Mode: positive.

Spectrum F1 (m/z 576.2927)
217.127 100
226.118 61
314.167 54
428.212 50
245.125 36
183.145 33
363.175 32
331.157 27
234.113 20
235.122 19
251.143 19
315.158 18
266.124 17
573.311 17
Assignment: Ion formula probably C27H39N6O8+. What was isolated is the M+1 isotope of that ion. Confidence 0.64. Retention 133 s.

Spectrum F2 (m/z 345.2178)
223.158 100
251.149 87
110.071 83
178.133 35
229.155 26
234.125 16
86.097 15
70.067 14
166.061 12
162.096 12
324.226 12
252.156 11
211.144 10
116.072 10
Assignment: Likely magnesium adduct ion: MgC13H34N2O5Na+. Confidence 0.51. Retention 175 s.

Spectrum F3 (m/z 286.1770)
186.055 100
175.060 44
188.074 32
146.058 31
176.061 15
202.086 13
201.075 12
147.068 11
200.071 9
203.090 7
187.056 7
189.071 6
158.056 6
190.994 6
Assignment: Ion formula probably C18H24NO2+. Retention 295 s.

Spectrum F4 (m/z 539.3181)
497.270 100 C34H33N4+ (loss of C3H6)
536.608 42
537.617 34
498.286 24 C35H36N3+ (loss of C2H3N)
441.206 17 C30H25N4+ (loss of C7H14)
298.345 9
284.328 8
282.317 8
381.369 6
309.120 5
276.909 5
515.294 4
235.040 4
426.404 4
Assignment: Ion formula probably C37H39N4+. Confidence 0.54. Retention 449 s.
Possible structures for C37H38N4 [M+H]+ (probability): Cc1ccnc(N2c3cc(C(C)(C)c4cccc(N5CN(C(C)C)c6ccccc65)c4)ccc3C3C=CC=CC32)c1: 19% | other: 81%

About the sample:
Species: Pseudomonas aeruginosa
Mass spectrometer: microTOF LC
Study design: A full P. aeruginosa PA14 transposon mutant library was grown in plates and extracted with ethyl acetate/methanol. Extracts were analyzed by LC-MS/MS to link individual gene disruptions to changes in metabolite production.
Strain: PA14
Extract: ethyl acetate/methanol
Genotype: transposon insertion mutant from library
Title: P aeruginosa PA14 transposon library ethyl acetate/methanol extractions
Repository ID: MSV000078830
